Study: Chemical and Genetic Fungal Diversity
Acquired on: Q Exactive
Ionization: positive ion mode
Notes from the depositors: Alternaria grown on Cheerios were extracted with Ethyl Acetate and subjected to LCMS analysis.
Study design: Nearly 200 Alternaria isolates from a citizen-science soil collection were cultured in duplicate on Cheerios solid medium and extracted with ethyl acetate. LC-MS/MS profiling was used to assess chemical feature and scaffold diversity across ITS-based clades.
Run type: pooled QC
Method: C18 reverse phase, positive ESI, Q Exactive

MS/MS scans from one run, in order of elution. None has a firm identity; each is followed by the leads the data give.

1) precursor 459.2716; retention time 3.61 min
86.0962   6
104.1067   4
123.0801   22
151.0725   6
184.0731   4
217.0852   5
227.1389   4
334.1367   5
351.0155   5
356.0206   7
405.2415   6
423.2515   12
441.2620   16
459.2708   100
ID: Formula candidates: C26H36N4NaO2+ (score 0.10, explains 81%). Neutral losses: H2O to 441.2620, 2 H2O to 423.2515, 3 H2O to 405.2415. Small ions: 123.0801 C8H11O+, 104.1067 C5H14NO+, 86.0962 C5H12N+. Often a marker: 104.1067 (choline); isomers are possible.

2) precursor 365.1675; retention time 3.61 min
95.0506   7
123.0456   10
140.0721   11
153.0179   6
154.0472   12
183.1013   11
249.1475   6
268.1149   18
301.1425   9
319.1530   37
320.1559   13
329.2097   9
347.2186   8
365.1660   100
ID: Likely formula C16H26N2O6 ([M+Na]+, ion C16H26N2NaO6+).

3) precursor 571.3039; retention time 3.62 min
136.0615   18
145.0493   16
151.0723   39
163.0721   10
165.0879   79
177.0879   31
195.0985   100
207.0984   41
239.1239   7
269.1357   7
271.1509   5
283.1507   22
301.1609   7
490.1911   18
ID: Small ions: 145.0493 C6H9O4+, 136.0615 C5H6N5+. Often a marker: 136.0615 (protonated adenine); isomers are possible.

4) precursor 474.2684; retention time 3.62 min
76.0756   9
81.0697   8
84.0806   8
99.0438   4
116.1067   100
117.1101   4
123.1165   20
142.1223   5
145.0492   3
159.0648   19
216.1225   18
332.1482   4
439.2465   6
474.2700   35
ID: Ion formula probably C23H40NO9+. Estimated probability 0.51.
Assigned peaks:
76.0756 C3H10NO+
81.0697 C6H9+
84.0806 C5H10N+
99.0438 C5H7O2+
116.1067 C6H14NO+
123.1165 C9H15+
142.1223 C8H16NO+
159.0648 C7H11O4+
216.1225 C10H18NO4+
474.2700 C23H40NO9+ precursor

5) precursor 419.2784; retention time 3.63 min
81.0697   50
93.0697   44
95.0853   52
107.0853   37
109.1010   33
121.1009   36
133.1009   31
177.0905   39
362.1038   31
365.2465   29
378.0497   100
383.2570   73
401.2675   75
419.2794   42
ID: Composition C25H39O5+; not identified further. Estimated probability 0.99.
Assigned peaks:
81.0697 C6H9+
93.0697 C7H9+
95.0853 C7H11+
107.0853 C8H11+
109.1010 C8H13+
121.1009 C9H13+
133.1009 C10H13+
177.0905 C11H13O2+
365.2465 C25H33O2+ (3 H2O lost)
383.2570 C25H35O3+ (2 H2O lost)
401.2675 C25H37O4+ (H2O lost)
419.2794 C25H39O5+ precursor

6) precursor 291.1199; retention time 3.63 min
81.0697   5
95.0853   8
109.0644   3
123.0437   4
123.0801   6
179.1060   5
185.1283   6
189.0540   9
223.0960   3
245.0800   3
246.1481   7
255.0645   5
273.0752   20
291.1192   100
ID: Ion formula probably C14H20NaO5+. This scan alone may not settle the call. Estimated probability 0.76.
Assigned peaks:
81.0697 C6H9+
95.0853 C7H11+
109.0644 C7H9O+
123.0437 C7H7O2+
123.0801 C8H11O+
179.1060 C11H15O2+
189.0540 C11H9O3+
223.0960 C12H15O4+ (C2H5NaO lost)
291.1192 C14H20NaO5+ precursor

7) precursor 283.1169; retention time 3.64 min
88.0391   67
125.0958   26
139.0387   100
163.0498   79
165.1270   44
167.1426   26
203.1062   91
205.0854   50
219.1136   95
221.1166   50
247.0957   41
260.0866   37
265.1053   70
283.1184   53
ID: Neutral losses: H2O to 265.1053, 2 H2O to 247.0957. Small ions: 165.1270 C11H17O+, 139.0387 C7H7O3+, 125.0958 C8H13O+, 88.0391 C3H6NO2+.

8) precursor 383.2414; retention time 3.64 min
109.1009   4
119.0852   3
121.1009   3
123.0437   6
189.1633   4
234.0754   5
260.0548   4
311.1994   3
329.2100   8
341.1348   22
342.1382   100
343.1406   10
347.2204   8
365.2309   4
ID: Likely formula C21H34O6 ([M+H]+, ion C21H35O6+). Some main peaks are unassigned, so the spectrum may be mixed.

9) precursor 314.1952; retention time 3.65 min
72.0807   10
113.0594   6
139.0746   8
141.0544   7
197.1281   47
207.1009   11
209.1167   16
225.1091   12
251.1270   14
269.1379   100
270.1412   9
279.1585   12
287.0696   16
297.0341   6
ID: Likely formula C16H24O5 ([M+NH4]+, ion C16H28NO5+). Estimated probability 0.80.
Assigned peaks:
113.0594 C6H9O2+
139.0746 C8H11O2+
141.0544 C7H9O3+
209.1167 C12H17O3+
251.1270 C14H19O4+ (C2H9NO lost)
269.1379 C14H21O5+ (C2H7N lost)
279.1585 C16H23O4+ (H2O + NH3 lost)

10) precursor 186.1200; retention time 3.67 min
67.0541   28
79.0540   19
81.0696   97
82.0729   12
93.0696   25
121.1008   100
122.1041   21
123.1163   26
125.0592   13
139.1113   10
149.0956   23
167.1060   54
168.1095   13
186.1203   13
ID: Likely formula C10H16O3 ([M+H]+, ion C10H17O3+). The selected precursor is its M+1 isotope peak. Estimated probability 0.88.

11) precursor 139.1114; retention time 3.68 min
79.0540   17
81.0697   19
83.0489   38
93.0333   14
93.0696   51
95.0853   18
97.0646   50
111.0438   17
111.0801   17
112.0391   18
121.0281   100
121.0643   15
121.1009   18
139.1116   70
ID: Composition C9H15O+; not identified further. Possibly formed in the source. Estimated probability 1.00.
Assigned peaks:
79.0540 C6H7+ (C3H8O lost)
81.0697 C6H9+ (C3H6O lost)
83.0489 C5H7O+ (C4H8 lost)
93.0696 C7H9+ (C2H6O lost)
95.0853 C7H11+ (C2H4O lost)
97.0646 C6H9O+ (C3H6 lost)
111.0801 C7H11O+ (C2H4 lost)
121.1009 C9H13+ (H2O lost)
139.1116 C9H15O+ precursor

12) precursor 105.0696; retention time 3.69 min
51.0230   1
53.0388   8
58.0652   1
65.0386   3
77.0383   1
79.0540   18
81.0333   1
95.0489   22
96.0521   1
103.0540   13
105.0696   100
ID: Composition C8H9+; not identified further.

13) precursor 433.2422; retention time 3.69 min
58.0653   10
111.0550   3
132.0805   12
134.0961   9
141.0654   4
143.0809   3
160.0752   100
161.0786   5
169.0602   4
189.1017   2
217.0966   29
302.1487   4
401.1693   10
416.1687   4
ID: Ion formula probably C22H33N4O5+. Estimated probability 0.67.
Candidates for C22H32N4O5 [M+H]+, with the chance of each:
CC(C)CC1NC(=O)C(C)N(C)C(=O)CNC(=O)C(C(O)c2ccccc2)N(C)C1=O: 22%
something else: 78%
Assigned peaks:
58.0653 C3H8N+
132.0805 C9H10N+
134.0961 C9H12N+
160.0752 C10H10NO+
217.0966 C12H13N2O2+
302.1487 C16H20N3O3+

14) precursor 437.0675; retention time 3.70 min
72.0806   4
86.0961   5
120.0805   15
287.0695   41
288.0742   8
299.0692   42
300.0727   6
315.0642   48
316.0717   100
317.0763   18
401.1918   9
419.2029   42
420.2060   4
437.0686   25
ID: Formula candidates: C15H21N2O9S2+ (score 0.21, explains 77%). Small ions: 120.0805 C8H10N+, 86.0961 C5H12N+.

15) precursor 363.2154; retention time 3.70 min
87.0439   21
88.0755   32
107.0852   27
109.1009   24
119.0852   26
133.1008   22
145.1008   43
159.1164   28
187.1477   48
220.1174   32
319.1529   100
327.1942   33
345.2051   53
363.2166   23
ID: Likely formula C21H30O5 ([M+H]+, ion C21H31O5+). Estimated probability 0.74.
Assigned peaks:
87.0439 C4H7O2+
107.0852 C8H11+
109.1009 C8H13+
119.0852 C9H11+
133.1008 C10H13+
145.1008 C11H13+
159.1164 C12H15+
187.1477 C14H19+
319.1529 C18H23O5+ (C3H8 lost)
327.1942 C21H27O3+ (2 H2O lost)
345.2051 C21H29O4+ (H2O lost)
363.2166 C21H31O5+ precursor

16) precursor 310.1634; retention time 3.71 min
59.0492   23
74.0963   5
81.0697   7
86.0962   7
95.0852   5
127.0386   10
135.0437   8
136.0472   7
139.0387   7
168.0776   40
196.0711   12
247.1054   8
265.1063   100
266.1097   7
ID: Likely formula C16H20O5 ([M+NH4]+, ion C16H24NO5+). Estimated probability 0.84.
Assigned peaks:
59.0492 C3H7O+
81.0697 C6H9+
95.0852 C7H11+
127.0386 C6H7O3+
135.0437 C8H7O2+
139.0387 C7H7O3+
168.0776 C9H12O3+•
265.1063 C14H17O5+ (C2H7N lost)

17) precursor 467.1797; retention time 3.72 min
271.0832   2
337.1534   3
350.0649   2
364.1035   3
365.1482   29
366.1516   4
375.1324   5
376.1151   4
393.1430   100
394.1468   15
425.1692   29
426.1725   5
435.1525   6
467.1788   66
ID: Likely formula C25H26N2O7 ([M+H]+, ion C25H27N2O7+). This scan alone may not settle the call. Estimated probability 0.72.
Assigned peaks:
365.1482 C21H21N2O4+
375.1324 C22H19N2O4+ (C3H8O3 lost)
393.1430 C22H21N2O5+ (C3H6O2 lost)
425.1692 C23H25N2O6+ (C2H2O lost)
435.1525 C24H23N2O6+ (CH4O lost)
467.1788 C25H27N2O7+ precursor

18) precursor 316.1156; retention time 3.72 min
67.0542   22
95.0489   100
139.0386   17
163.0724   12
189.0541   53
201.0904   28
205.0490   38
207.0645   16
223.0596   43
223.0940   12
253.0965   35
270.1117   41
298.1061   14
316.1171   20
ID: Reads as calcium adduct ion (CaC11H22N3O5+). Estimated probability 0.54.

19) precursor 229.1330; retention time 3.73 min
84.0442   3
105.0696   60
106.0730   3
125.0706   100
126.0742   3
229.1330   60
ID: Likely formula C14H16N2O ([M+H]+, ion C14H17N2O+). Estimated probability 0.88.
Assigned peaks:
105.0696 C8H9+
125.0706 C6H9N2O+
229.1330 C14H17N2O+ precursor

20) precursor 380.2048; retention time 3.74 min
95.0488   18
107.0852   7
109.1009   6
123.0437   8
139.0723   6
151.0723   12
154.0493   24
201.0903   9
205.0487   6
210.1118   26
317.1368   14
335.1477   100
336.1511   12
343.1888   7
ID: Ion formula probably C20H30NO6+. This scan alone may not settle the call. Estimated probability 0.90.
Assigned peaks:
95.0488 C6H7O+
107.0852 C8H11+
109.1009 C8H13+
123.0437 C7H7O2+
154.0493 C7H8NO3+
201.0903 C13H13O2+
205.0487 C11H9O4+
210.1118 C11H16NO3+
317.1368 C18H21O5+ (C2H9NO lost)
335.1477 C18H23O6+ (C2H7N lost)

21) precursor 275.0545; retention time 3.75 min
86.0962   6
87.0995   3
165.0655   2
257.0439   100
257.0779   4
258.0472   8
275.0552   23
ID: Ion formula probably C14H11O6+. Estimated probability 0.67.
Assigned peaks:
257.0439 C14H9O5+ (H2O lost)
275.0552 C14H11O6+ precursor

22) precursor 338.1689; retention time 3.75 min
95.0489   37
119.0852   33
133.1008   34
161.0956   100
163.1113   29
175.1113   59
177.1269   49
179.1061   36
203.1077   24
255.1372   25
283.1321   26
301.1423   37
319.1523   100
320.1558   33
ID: Formula candidates: C16H24N3O5+ (score 0.58, explains 82%). The first would be C16H23N3O5 as [M+H]+. Under C16H24N3O5+: fragments: 179.1061 C11H15O2+, 177.1269 C12H17O+, 175.1113 C12H15O+, 163.1113 C11H15O+, 161.0956 C11H13O+, 133.1008 C10H13+, 119.0852 C9H11+, 95.0489 C6H7O+.

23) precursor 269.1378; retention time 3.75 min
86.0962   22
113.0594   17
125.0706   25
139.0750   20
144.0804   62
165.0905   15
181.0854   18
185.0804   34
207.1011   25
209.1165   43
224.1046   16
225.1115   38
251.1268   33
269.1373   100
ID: Neutral losses: H2O to 251.1268, C2H4O2 to 209.1165. Small ions: 144.0804 C10H10N+, 125.0706 C6H9N2O+, 113.0594 C6H9O2+, 86.0962 C5H12N+. Often a marker: 86.0962 (leucine or isoleucine immonium); isomers are possible.

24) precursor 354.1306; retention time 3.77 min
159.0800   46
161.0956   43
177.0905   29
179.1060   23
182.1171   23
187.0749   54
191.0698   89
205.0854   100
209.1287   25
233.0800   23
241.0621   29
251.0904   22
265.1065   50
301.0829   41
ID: Reads as calcium adduct ion (CaC11H26N2O8+). Estimated probability 0.66.

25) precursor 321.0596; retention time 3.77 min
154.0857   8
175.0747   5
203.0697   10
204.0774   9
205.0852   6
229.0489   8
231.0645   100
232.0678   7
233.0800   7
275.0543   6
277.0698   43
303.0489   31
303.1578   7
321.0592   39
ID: Tentatively alternarian acid, COc1cc(O)c(C(=O)O)c(-c2c(C)cc(C(=O)O)oc2=O)c1 or a related isomer (C15H12O8, [M+H]+). Estimated probability 0.55.
Candidates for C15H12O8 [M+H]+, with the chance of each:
alternarian acid, COc1cc(O)c(C(=O)O)c(-c2c(C)cc(C(=O)O)oc2=O)c1: 10%
Alternatain B, COc1cc(O)c(C(=O)O)c(-c2cc(=O)oc(C(=O)O)c2C)c1: 5%
something else: 85%
Assigned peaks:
175.0747 C11H11O2+
203.0697 C12H11O3+
205.0852 C12H13O3+
229.0489 C13H9O4+ (C2H4O4 lost)
231.0645 C13H11O4+ (C2H2O4 lost)
233.0800 C13H13O4+ (C2O4 lost)
275.0543 C14H11O6+ (CH2O2 lost)
277.0698 C14H13O6+ (CO2 lost)
303.0489 C15H11O7+ (H2O lost)
321.0592 C15H13O8+ precursor

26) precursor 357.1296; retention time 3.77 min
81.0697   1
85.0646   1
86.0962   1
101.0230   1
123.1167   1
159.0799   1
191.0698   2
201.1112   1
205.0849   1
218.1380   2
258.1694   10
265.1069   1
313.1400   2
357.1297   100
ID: Ion formula probably C18H22NaO6+.

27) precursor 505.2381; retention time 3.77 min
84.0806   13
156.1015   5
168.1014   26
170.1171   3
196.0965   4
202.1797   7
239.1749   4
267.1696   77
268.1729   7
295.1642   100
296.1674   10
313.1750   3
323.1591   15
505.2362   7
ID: Formula candidates: C23H41N2O6S2+ (score 0.09, explains 100%). Small ions: 84.0806 C5H10N+.

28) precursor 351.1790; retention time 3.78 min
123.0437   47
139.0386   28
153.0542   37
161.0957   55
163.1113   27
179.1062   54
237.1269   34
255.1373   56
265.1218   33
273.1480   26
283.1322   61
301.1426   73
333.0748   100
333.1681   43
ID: Likely formula C19H26O6 ([M+H]+, ion C19H27O6+). Estimated probability 0.84.
Candidates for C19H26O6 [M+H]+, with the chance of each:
COC(=O)C(C)=CCCC(C)=CCC1(CC(=O)O)CC(=O)CCC1=O: 7%
C=C(CCC(=O)O)C1CCC2(C)OC3=C(CC12)C(=O)C(OC)CC3O (in silico): 3%
something else: 90%
Assigned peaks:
123.0437 C7H7O2+
139.0386 C7H7O3+
153.0542 C8H9O3+
161.0957 C11H13O+
163.1113 C11H15O+
179.1062 C11H15O2+
237.1269 C17H17O+
255.1373 C17H19O2+ (C2H8O4 lost)
265.1218 C18H17O2+ (CH10O4 lost)
273.1480 C17H21O3+ (C2H6O3 lost)
283.1322 C18H19O3+ (CH8O3 lost)
301.1426 C18H21O4+ (CH6O2 lost)
333.1681 C19H25O5+ (H2O lost)

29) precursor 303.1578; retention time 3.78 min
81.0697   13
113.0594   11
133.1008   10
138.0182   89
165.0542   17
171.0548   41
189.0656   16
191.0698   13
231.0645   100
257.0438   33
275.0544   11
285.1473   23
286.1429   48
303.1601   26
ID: Composition C18H23O4+; not identified further. This scan alone may not settle the call.
